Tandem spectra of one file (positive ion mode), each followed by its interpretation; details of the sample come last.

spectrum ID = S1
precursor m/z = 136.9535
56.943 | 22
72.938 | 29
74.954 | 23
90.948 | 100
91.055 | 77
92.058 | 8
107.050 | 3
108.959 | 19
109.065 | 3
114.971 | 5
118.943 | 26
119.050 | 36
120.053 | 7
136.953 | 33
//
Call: Reads as iron adduct ion (FeCH5O4+). (p = 0.97). tR 205 s.

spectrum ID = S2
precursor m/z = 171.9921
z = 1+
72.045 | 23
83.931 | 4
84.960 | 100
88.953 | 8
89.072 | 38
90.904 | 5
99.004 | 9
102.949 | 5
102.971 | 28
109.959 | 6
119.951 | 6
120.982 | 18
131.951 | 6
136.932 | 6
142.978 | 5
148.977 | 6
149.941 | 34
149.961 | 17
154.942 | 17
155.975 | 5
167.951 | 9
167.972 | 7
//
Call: Likely inorganic or metal-containing ion. (p = 0.80). tR 204 s.

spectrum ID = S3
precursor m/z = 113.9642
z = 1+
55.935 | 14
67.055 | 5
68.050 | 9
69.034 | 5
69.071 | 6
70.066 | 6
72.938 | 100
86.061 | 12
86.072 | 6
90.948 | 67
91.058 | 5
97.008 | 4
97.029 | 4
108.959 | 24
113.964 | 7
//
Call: Reads as iron adduct ion (FeC2H4NO+). (p = 0.97). tR 207 s.

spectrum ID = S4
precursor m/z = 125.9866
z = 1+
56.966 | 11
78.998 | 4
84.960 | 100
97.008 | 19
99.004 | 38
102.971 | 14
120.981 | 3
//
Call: Likely inorganic or metal-containing ion. (p = 0.80). tR 207 s.

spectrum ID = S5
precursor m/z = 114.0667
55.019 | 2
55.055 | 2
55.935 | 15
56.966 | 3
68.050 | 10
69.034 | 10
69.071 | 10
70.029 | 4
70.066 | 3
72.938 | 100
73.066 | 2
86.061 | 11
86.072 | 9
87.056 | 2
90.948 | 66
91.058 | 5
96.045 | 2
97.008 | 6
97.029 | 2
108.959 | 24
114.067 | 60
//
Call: Tentative composition C4H8N3O+. The call may need more than this one scan. Some main peaks are unassigned, so the spectrum may be mixed. tR 205 s.

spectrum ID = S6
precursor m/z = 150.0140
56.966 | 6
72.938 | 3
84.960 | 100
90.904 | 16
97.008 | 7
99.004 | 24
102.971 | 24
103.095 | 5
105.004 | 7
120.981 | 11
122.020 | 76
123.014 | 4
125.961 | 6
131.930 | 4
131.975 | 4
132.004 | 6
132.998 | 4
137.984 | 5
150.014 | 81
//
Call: Likely inorganic or metal-containing ion. (p = 0.80). tR 206 s.

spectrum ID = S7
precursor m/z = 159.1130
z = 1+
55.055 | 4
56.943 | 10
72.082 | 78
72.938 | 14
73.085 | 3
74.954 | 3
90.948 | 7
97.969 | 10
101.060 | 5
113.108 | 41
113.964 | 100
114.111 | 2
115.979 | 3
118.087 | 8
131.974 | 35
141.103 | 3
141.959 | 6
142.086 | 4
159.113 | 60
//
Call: Composition C7H15N2O2+; not identified further. Another ion of the same compound would help confirm this. tR 206 s.

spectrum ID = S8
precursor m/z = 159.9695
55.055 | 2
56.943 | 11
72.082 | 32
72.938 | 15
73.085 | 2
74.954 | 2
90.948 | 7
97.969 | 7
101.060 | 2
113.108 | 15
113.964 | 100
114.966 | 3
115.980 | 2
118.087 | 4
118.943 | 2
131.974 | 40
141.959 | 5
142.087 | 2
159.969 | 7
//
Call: Likely inorganic or metal-containing ion. (p = 0.80). tR 205 s.

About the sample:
Organism or sample type: Equus caballus
Material: blood plasma
Method: dd-MS2 acquisition
Health: equine metabolic syndrome
Dataset: Metabolomics Workbench ST000244 - GNPS - Metabolomic Diagnosis in Horse
